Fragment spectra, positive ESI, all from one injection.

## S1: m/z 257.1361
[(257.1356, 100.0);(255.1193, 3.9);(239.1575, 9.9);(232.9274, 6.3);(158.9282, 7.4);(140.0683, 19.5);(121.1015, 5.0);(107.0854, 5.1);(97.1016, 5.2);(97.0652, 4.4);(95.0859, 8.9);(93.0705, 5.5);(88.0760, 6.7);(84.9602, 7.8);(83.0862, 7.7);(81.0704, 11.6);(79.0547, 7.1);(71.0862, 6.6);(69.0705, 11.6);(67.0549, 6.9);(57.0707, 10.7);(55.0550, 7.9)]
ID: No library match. Formula: undetermined. Fragments with one fitting formula: 121.1015 C9H13+, 107.0854 C8H11+, 97.1016 C7H13+, 95.0859 C7H11+, 93.0705 C7H9+, 88.0760 C4H10NO+, 83.0862 C6H11+, 81.0704 C6H9+, 79.0547 C6H7+, 71.0862 C5H11+, 69.0705 C5H9+, 67.0549 C5H7+, 57.0707 C4H9+, 55.0550 C4H7+. Eluted at 2.3 min.

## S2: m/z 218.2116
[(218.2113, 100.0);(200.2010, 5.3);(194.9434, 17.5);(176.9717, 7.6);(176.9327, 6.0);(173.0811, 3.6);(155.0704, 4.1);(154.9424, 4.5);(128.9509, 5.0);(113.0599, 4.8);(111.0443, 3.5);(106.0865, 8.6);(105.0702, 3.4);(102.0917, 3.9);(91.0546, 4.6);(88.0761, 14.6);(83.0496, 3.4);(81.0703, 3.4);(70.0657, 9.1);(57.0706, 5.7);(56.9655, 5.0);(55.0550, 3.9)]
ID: The ion is C12H28NO2+. Eluted at 2.4 min.

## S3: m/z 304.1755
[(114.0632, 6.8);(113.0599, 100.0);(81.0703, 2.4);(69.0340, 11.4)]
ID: [M+NH4]+ of C14H22O6, probably C=C(C)C(=O)OCCOCCOCCOC(=O)C(=C)C. Class: Carboxylic acids and derivatives. Estimated probability 0.73. Eluted at 2.4 min.
Peak formulas, by exact mass: 69.0340 C4H5O+; 113.0599 C6H9O2+
Ranked candidates for C14H22O6 [M+NH4]+: C=C(C)C(=O)OCCOCCOCCOC(=O)C(=C)C 73%; none of these 27%

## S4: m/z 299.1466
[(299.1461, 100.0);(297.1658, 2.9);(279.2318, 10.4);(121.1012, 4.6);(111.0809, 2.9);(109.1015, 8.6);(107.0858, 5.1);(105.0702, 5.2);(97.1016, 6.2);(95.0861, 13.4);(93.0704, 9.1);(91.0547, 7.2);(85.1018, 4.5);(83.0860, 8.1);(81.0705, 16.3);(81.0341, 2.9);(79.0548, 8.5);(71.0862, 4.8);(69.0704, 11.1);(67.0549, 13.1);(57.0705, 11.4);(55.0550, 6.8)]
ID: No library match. Tentative formulas, best first: C19H23OS+ (score 0.18, explains 91%). Fragments with one fitting formula: 121.1012 C9H13+, 111.0809 C7H11O+, 109.1015 C8H13+, 107.0858 C8H11+, 105.0702 C8H9+, 97.1016 C7H13+, 95.0861 C7H11+, 93.0704 C7H9+, 91.0547 C7H7+, 85.1018 C6H13+, 83.0860 C6H11+, 81.0705 C6H9+, 81.0341 C5H5O+, 79.0548 C6H7+, 71.0862 C5H11+, 69.0704 C5H9+, 67.0549 C5H7+, 57.0705 C4H9+, 55.0550 C4H7+. Eluted at 2.4 min.

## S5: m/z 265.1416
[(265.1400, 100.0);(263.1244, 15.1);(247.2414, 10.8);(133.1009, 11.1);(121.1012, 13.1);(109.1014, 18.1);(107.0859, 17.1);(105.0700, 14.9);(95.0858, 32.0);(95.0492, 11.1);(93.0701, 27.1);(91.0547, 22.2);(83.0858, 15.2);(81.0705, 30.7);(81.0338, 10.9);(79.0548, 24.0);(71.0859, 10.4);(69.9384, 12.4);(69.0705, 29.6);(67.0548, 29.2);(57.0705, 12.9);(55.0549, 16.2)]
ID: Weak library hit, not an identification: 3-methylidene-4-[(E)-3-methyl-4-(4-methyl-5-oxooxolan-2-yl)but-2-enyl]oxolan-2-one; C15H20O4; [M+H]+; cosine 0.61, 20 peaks. Tentative formulas, best first: C13H22NaO4+ (score 0.09, explains 87%). Losses from the precursor: C5H8O4 to 133.1009. Fragments with one fitting formula: 133.1009 C10H13+, 121.1012 C9H13+, 109.1014 C8H13+, 107.0859 C8H11+, 105.0700 C8H9+, 95.0858 C7H11+, 93.0701 C7H9+, 83.0858 C6H11+, 81.0705 C6H9+, 81.0338 C5H5O+, 79.0548 C6H7+, 71.0859 C5H11+, 69.0705 C5H9+, 67.0548 C5H7+, 57.0705 C4H9+, 55.0549 C4H7+. Eluted at 2.4 min.

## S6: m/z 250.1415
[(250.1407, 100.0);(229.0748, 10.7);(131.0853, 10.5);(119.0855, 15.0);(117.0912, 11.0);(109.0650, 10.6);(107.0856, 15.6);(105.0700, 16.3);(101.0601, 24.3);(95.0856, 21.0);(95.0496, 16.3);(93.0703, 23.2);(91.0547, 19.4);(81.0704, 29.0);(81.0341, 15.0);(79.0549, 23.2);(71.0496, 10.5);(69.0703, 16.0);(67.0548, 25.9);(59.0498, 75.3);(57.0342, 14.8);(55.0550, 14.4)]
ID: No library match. Formula: undetermined. Fragments with one fitting formula: 107.0856 C8H11+, 101.0601 C5H9O2+, 95.0856 C7H11+, 95.0496 C6H7O+, 93.0703 C7H9+, 81.0704 C6H9+, 81.0341 C5H5O+, 79.0549 C6H7+, 71.0496 C4H7O+, 69.0703 C5H9+, 67.0548 C5H7+, 59.0498 C3H7O+, 57.0342 C3H5O+, 55.0550 C4H7+. Eluted at 2.4 min.

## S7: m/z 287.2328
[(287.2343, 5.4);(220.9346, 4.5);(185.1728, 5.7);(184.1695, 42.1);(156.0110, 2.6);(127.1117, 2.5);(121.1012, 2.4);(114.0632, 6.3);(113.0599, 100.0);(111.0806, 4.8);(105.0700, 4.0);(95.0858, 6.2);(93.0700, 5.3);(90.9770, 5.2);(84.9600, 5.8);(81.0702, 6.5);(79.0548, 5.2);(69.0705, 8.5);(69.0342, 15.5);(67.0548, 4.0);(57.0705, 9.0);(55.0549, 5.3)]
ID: Tentative composition C15H31N2O3+. Estimated probability 0.54. Eluted at 2.4 min.
Peak formulas, by exact mass: 55.0549 C4H7+; 57.0705 C4H9+; 67.0548 C5H7+; 69.0342 C4H5O+; 69.0705 C5H9+; 79.0548 C6H7+; 81.0702 C6H9+; 93.0700 C7H9+; 95.0858 C7H11+; 105.0700 C8H9+; 111.0806 C7H11O+; 113.0599 C6H9O2+; 184.1695 C11H22NO+; 287.2343 precursor

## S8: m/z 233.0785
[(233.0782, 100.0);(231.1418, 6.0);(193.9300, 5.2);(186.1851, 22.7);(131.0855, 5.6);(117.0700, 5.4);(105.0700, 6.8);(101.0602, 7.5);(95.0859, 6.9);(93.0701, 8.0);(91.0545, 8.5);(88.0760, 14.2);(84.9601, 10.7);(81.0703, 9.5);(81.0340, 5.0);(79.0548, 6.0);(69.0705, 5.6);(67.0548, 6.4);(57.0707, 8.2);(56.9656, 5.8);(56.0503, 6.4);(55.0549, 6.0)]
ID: Tentative composition C11H14NaO4+. Estimated probability 0.84. Eluted at 2.4 min.
Peak formulas, by exact mass: 55.0549 C4H7+; 57.0707 C4H9+; 67.0548 C5H7+; 69.0705 C5H9+; 79.0548 C6H7+; 81.0340 C5H5O+; 81.0703 C6H9+; 91.0545 C7H7+; 93.0701 C7H9+; 95.0859 C7H11+; 101.0602 C5H9O2+; 105.0700 C8H9+; 117.0700 C9H9+; 131.0855 C10H11+; 233.0782 precursor
Ranked candidates for C11H14O4 [M+Na]+: Dimethyl carbate, COC(=O)C1C2C=CC(C2)C1C(=O)OC 25%; none of these 75%

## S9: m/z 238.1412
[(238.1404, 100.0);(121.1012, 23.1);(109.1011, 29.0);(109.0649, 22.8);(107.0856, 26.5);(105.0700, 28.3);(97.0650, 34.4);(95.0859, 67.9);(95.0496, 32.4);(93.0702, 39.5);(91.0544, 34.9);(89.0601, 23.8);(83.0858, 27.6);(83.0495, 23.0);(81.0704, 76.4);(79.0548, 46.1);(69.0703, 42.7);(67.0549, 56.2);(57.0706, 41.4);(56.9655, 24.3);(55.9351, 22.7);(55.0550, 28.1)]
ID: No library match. Formula: undetermined. Fragments with one fitting formula: 109.1011 C8H13+, 97.0650 C6H9O+, 95.0859 C7H11+, 89.0601 C4H9O2+, 83.0858 C6H11+, 83.0495 C5H7O+, 81.0704 C6H9+, 69.0703 C5H9+, 67.0549 C5H7+, 57.0706 C4H9+, 55.0550 C4H7+. Eluted at 2.4 min.

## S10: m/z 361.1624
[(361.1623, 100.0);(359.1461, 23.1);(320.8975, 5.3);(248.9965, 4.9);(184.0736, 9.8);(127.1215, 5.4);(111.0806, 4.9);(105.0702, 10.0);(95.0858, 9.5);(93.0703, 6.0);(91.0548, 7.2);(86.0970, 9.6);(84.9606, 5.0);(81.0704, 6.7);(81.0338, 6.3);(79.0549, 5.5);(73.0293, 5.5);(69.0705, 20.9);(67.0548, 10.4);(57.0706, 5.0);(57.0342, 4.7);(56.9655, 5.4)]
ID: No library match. Formula: undetermined. Fragments with one fitting formula: 105.0702 C8H9+, 95.0858 C7H11+, 93.0703 C7H9+, 91.0548 C7H7+, 86.0970 C5H12N+, 81.0704 C6H9+, 81.0338 C5H5O+, 79.0549 C6H7+, 73.0293 C3H5O2+, 69.0705 C5H9+, 67.0548 C5H7+, 57.0706 C4H9+, 57.0342 C3H5O+. Eluted at 2.4 min.

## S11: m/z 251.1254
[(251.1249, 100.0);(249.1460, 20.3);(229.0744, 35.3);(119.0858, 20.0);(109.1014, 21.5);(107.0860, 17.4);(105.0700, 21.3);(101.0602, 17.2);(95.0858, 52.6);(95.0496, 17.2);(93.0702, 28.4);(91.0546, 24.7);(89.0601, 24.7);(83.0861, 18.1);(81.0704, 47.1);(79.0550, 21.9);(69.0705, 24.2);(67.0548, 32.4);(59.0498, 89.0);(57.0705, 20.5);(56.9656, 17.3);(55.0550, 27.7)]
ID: Ion C12H20NaO4+, likely [M+Na]+ of C12H20O4; structure open. Another ion of the same compound would help confirm this. Estimated probability 0.79. Eluted at 2.4 min.
Peak formulas, by exact mass: 55.0550 C4H7+; 57.0705 C4H9+; 59.0498 C3H7O+; 67.0548 C5H7+; 69.0705 C5H9+; 79.0550 C6H7+; 81.0704 C6H9+; 83.0861 C6H11+; 89.0601 C4H9O2+; 91.0546 C7H7+; 93.0702 C7H9+; 95.0496 C6H7O+; 95.0858 C7H11+; 101.0602 C5H9O2+; 105.0700 C8H9+; 107.0860 C8H11+; 109.1014 C8H13+; 119.0858 C9H11+; 251.1249 precursor

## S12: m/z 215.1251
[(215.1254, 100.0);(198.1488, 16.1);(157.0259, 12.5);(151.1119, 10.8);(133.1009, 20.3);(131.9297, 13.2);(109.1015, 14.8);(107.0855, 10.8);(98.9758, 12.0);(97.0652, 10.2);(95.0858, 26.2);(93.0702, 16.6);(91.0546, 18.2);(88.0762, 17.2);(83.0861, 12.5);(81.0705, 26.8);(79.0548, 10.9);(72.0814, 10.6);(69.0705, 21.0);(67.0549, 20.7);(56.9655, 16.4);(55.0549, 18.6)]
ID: Tentative composition C9H20NaO4+. The call may need more than this one scan. Estimated probability 0.67. Eluted at 2.4 min.
Peak formulas, by exact mass: 55.0549 C4H7+; 67.0549 C5H7+; 69.0705 C5H9+; 79.0548 C6H7+; 81.0705 C6H9+; 83.0861 C6H11+; 91.0546 C7H7+; 93.0702 C7H9+; 95.0858 C7H11+; 97.0652 C6H9O+; 107.0855 C8H11+; 109.1015 C8H13+; 215.1254 precursor

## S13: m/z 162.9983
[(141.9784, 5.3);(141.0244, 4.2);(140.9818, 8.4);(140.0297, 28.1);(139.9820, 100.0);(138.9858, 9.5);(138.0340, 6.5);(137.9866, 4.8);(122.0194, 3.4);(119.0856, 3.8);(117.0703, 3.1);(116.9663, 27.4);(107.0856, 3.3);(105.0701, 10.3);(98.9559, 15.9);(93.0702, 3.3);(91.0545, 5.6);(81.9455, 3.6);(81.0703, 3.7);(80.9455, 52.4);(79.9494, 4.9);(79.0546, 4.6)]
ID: Likely inorganic or metal-containing ion. This scan alone may not settle the call. Estimated probability 0.78. Eluted at 2.4 min.

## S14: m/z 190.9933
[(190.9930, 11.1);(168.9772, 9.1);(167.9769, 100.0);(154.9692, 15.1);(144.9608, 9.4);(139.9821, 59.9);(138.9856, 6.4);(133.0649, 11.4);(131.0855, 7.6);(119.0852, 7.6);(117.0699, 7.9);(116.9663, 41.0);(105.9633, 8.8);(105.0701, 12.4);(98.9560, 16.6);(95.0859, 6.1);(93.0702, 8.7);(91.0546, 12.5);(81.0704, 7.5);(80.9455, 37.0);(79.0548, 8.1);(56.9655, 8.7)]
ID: Likely inorganic or metal-containing ion. Estimated probability 0.80. Eluted at 2.4 min.

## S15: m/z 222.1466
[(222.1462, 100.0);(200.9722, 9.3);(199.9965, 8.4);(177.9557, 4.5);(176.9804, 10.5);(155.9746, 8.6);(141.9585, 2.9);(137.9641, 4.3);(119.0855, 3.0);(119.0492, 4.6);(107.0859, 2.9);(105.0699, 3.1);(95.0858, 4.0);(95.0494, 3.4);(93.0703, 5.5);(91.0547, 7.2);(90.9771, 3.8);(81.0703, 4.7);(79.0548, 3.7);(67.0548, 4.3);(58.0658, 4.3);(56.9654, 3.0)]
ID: The ion is C11H21NNaO2+. Another ion of the same compound would help confirm this. Eluted at 2.4 min.

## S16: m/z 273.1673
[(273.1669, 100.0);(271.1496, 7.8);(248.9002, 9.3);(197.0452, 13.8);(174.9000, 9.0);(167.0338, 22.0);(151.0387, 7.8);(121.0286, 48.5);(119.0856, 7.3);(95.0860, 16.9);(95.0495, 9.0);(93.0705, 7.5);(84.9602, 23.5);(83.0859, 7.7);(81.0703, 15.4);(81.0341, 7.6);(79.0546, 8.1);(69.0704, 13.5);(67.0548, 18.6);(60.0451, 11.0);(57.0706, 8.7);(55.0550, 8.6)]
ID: Tentative composition C12H26NaO5+. Another ion of the same compound would help confirm this. Eluted at 2.4 min.

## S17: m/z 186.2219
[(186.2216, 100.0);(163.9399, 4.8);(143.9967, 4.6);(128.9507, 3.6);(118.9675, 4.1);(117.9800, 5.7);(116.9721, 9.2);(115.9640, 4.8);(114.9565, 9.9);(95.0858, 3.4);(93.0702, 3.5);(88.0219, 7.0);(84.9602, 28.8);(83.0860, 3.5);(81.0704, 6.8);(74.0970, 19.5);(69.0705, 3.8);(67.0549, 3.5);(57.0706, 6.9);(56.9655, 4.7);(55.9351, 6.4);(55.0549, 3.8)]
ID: Tentative composition C12H28N+. Eluted at 2.4 min.

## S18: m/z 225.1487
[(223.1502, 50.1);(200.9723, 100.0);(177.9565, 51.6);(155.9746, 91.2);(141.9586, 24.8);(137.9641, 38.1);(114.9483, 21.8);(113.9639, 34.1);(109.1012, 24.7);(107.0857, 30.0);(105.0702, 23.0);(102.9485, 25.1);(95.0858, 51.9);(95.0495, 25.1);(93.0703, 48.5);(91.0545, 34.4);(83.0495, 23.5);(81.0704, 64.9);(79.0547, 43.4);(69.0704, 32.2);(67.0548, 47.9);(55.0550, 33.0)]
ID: Tentative composition C13H21O3+. Estimated probability 0.85. Eluted at 2.5 min.
Peak formulas, by exact mass: 55.0550 C4H7+; 67.0548 C5H7+; 69.0704 C5H9+; 79.0547 C6H7+; 81.0704 C6H9+; 83.0495 C5H7O+; 91.0545 C7H7+; 93.0703 C7H9+; 95.0495 C6H7O+; 95.0858 C7H11+; 105.0702 C8H9+; 107.0857 C8H11+; 109.1012 C8H13+

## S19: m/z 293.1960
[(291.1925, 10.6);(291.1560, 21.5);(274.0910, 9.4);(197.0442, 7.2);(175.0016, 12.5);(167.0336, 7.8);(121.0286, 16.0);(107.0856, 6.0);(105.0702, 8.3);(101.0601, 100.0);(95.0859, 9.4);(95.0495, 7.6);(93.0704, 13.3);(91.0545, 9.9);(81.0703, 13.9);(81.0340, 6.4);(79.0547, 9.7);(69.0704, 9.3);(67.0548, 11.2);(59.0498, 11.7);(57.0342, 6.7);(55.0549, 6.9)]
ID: Ion C14H29O6+, likely [M+H]+ of C14H28O6; structure open. Estimated probability 0.76. Eluted at 2.5 min.
Peak formulas, by exact mass: 55.0549 C4H7+; 57.0342 C3H5O+; 59.0498 C3H7O+; 67.0548 C5H7+; 69.0704 C5H9+; 79.0547 C6H7+; 81.0340 C5H5O+; 81.0703 C6H9+; 91.0545 C7H7+; 93.0704 C7H9+; 95.0495 C6H7O+; 95.0859 C7H11+; 101.0601 C5H9O2+; 105.0702 C8H9+; 107.0856 C8H11+; 121.0286 C7H5O2+
Ranked candidates for C14H28O6 [M+H]+: Octyl beta-D-glucopyranoside, CCCCCCCCOC1OC(CO)C(O)C(O)C1O 8%; COCC1(C)OC(C)(COC)C(C)(O)C(C)(O)C1(C)O 4%; none of these 88%

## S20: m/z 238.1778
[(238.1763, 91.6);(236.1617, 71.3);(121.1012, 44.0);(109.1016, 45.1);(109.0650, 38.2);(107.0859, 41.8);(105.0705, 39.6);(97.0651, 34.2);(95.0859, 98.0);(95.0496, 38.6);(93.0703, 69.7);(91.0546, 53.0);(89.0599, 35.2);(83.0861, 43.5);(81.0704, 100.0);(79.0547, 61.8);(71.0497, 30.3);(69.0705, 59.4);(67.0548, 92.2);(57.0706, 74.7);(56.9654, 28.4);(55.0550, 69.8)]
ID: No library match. Formula: undetermined. Fragments with one fitting formula: 89.0599 C4H9O2+, 83.0861 C6H11+, 71.0497 C4H7O+, 69.0705 C5H9+, 57.0706 C4H9+, 55.0550 C4H7+. Eluted at 2.5 min.

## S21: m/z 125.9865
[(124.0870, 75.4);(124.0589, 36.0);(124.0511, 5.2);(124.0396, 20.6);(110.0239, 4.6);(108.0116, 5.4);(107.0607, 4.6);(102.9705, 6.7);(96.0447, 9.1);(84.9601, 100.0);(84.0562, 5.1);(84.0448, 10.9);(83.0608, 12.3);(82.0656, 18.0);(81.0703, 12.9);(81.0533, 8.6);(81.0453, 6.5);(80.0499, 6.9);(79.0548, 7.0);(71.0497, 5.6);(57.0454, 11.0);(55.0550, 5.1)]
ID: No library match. Formula: undetermined. Eluted at 2.5 min.

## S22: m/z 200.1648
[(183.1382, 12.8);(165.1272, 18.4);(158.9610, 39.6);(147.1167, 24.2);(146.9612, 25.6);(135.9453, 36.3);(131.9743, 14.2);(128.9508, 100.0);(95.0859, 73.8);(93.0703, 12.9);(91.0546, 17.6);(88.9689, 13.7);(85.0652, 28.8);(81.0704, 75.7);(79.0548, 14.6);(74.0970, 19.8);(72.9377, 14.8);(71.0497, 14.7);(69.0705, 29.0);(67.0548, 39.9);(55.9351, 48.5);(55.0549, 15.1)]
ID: The ion is C11H22NO2+. Estimated probability 0.96. Eluted at 2.5 min.
Peak formulas, by exact mass: 55.0549 C4H7+; 67.0548 C5H7+; 69.0705 C5H9+; 71.0497 C4H7O+; 79.0548 C6H7+; 81.0704 C6H9+; 85.0652 C5H9O+; 91.0546 C7H7+; 93.0703 C7H9+; 95.0859 C7H11+; 147.1167 C11H15+; 165.1272 C11H17O+; 183.1382 C11H19O2+

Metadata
Mass spectrometer: Q Exactive
Study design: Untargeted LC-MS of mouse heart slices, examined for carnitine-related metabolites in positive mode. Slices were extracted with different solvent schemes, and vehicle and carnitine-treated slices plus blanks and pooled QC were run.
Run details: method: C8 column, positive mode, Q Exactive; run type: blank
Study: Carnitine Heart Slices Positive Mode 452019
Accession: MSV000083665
